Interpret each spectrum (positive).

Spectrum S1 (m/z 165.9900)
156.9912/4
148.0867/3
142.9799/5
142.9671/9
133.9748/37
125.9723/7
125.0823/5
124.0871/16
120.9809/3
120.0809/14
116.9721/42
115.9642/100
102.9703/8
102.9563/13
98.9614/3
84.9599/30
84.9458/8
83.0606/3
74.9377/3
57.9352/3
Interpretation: Reads as inorganic or metal-containing ion. It comes off at 8.2 min.

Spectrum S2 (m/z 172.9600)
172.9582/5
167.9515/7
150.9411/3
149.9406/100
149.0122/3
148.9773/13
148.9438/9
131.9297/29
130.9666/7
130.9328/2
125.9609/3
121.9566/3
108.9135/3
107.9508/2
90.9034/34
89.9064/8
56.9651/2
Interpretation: Reads as inorganic or metal-containing ion. It comes off at 8.3 min.

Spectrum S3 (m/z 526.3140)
421.2717/9 [C21H42O6P+]
354.3012/13 [C21H40NO3+]
342.3095/8
341.3056/100 [C21H41O3+]
185.0775/5
184.0733/15 [C5H15NO4P+]
173.0211/3
155.0107/41 [C3H8O5P+]
123.1172/2
109.1012/6 [C8H13+]
106.0500/33 [C3H8NO3+]
104.1068/12 [C5H14NO+]
98.9844/9 [H4O4P+]
97.1012/7 [C7H13+]
95.0857/12 [C7H11+]
88.0395/65 [C3H6NO2+]
85.1014/10 [C6H13+]
83.0857/5 [C6H11+]
81.0702/7 [C6H9+]
71.0859/10 [C5H11+]
60.0448/7 [C2H6NO+]
57.0704/14 [C4H9+]
Interpretation: A weak lead: LPS 18:0, C24H48NO9P, [M+H]+. It comes off at 8.2 min.

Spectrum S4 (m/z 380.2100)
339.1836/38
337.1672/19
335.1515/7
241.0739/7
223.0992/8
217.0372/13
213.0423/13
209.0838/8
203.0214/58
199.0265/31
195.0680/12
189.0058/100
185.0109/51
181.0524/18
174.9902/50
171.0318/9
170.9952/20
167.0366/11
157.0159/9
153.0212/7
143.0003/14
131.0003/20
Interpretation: Reads as metal adduct ion. It comes off at 8.3 min.

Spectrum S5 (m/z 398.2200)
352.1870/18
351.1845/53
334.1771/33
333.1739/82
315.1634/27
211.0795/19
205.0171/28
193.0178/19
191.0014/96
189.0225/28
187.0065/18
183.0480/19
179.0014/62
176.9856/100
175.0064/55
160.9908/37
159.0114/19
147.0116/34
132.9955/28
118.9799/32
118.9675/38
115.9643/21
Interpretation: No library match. Formula candidates: C17H36NO7S+ (88% of fragment height). It comes off at 8.2 min.

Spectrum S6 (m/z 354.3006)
354.3007/100 [C21H40NO3+ (precursor)]
312.2897/29 [C19H38NO2+ (loss of C2H2O)]
308.9001/14
280.2635/8 [C18H34NO+ (loss of C3H6O2)]
263.2369/10 [C18H31O+ (loss of C3H9NO2)]
245.2270/8 [C18H29+]
189.0059/10
174.9904/12
142.1594/14 [C9H20N+]
131.0884/10
117.0732/14
109.1012/9 [C8H13+]
97.1012/9 [C7H13+]
95.0857/14 [C7H11+]
95.0160/18
93.0370/14
83.0858/13 [C6H11+]
81.0701/15 [C6H9+]
79.0213/14
69.0702/13 [C5H9+]
67.0545/8 [C5H7+]
60.0449/36 [C2H6NO+]
Interpretation: Composition C21H40NO3+; not identified further. This scan alone may not settle the call. It comes off at 8.2 min.
Candidates, with the chance of each: methyl 10-acetamido-9-hydroxyoctadecanoate, CCCCCCCCC(NC(C)=O)C(O)CCCCCCCC(=O)OC as [M+H-H2O]+, p=14% | CCCCCCCCC1N=C(C)OC1CCCCCCCC(=O)OC as [M+H]+, p=6% | methyl 8-[(2S,3R)-1-acetyl-3-octylaziridin-2-yl]octanoate, CCCCCCCCC1C(CCCCCCCC(=O)OC)N1C(C)=O as [M+H]+, p=6% | CCCCCCCCC1OC(C)=NC1CCCCCCCC(=O)OC as [M+H]+, p=5% | none of these, p=69%

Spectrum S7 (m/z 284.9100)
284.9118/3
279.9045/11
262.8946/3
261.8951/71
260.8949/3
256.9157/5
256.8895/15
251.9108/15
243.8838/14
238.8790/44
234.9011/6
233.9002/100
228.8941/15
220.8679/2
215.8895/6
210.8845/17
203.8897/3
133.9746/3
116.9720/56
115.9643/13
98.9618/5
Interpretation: Reads as inorganic or metal-containing ion. It comes off at 8.1 min.

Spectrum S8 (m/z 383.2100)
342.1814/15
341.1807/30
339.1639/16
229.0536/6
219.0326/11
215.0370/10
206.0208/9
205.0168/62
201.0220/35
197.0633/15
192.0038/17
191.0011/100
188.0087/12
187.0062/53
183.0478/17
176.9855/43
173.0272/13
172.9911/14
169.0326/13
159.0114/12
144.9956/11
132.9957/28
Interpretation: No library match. Formula candidates: C17H35O7S+ (76% of fragment height). Top candidate: [M+H]+ of C17H34O7S. Under C17H35O7S+: main product ions: 205.0168 C7H9O5S+, 201.0220 C8H9O4S+, 197.0633 C10H13O2S+, 191.0011 C6H7O5S+, 187.0062 C7H7O4S+, 183.0478 C9H11O2S+, 176.9855 C5H5O5S+, 173.0272 C7H9O3S+, 172.9911 C6H5O4S+, 169.0326 C8H9O2S+, 159.0114 C6H7O3S+, 144.9956 C5H5O3S+, 132.9957 C4H5O3S+. It comes off at 8.3 min.

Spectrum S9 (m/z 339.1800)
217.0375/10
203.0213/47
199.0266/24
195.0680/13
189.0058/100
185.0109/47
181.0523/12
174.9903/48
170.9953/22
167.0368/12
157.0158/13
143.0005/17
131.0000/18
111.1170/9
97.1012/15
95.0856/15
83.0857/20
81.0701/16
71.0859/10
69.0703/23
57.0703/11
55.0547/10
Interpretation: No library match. No confident formula. Low-mass fragments fit 111.1170 C8H15+, 97.1012 C7H13+, 95.0856 C7H11+, 83.0857 C6H11+, 81.0701 C6H9+, 71.0859 C5H11+, 69.0703 C5H9+, 57.0703 C4H9+, 55.0547 C4H7+. It comes off at 8.3 min.

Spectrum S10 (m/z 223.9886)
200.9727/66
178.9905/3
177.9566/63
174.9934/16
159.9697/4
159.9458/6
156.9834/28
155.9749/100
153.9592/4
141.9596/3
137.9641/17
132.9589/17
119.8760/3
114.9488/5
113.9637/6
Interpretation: Reads as inorganic or metal-containing ion. It comes off at 8.1 min.

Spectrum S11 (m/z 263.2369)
263.2372/100 [C18H31O+ (precursor)]
245.2266/48 [C18H29+ (loss of H2O)]
175.1482/13 [C13H19+ (loss of C5H12O)]
163.1482/10 [C12H19+]
161.1326/14 [C12H17+]
147.1171/18 [C11H15+]
135.1171/16 [C10H15+]
133.1012/18 [C10H13+]
123.1169/22 [C9H15+]
121.1012/26 [C9H13+]
119.0854/13 [C9H11+]
109.1012/48 [C8H13+]
107.0855/14 [C8H11+]
97.1013/10 [C7H13+]
95.0857/67 [C7H11+]
93.0700/13 [C7H9+]
83.0856/11 [C6H11+]
81.0701/59 [C6H9+]
79.0543/11 [C6H7+]
71.0858/12 [C5H11+]
67.0546/38 [C5H7+]
57.0704/15 [C4H9+]
Interpretation: Composition C18H31O+; not identified further. It comes off at 8.1 min.

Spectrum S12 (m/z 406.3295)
406.3300/84 [C23H45NNaO3+ (precursor)]
361.3250/7
360.3245/100 [C22H43NNaO+ (loss of CH2O2)]
301.1483/4
299.0321/4
258.1797/4
169.0264/23
112.9996/6
106.9140/4
89.0599/5
80.0043/4
71.9534/4
66.0636/3
Interpretation: Composition C23H45NNaO3+; not identified further. This scan alone may not settle the call. It comes off at 8.3 min.
Candidates for C23H45NO3 [M+Na]+, with the chance of each: Serinolamide A, CCCCCCCCCCCCCC=CCCC(=O)N(C)C(CO)COC, p=21% | none of these, p=79%

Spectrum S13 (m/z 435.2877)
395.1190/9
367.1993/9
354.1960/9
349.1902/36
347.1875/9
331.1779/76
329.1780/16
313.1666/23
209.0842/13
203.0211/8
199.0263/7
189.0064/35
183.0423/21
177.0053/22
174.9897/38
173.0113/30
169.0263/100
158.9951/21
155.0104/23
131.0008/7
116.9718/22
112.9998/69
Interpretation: Composition C22H44O6P+; not identified further. This scan alone may not settle the call. Some main peaks are unassigned, so the spectrum may be mixed. It comes off at 8.2 min.

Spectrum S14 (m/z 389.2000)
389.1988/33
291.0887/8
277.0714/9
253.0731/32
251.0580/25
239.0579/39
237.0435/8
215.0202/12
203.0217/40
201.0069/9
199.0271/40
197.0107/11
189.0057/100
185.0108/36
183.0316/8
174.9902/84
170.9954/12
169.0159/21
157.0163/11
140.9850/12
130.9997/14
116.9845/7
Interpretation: Reads as metal adduct ion. It comes off at 8.3 min.

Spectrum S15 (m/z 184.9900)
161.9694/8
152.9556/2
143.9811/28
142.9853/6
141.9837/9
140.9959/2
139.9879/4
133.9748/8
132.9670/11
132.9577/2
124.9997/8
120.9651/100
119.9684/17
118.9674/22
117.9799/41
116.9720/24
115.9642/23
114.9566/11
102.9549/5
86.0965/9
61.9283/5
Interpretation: Reads as inorganic or metal-containing ion. It comes off at 8.3 min.

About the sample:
Organism or sample type: Mus musculus
Instrument: Q Exactive
Extract: methanol-water (1:1)
Method: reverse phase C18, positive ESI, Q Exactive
Title: ABX 3D Mouse Plates 1-16
Tags: 3DMouse
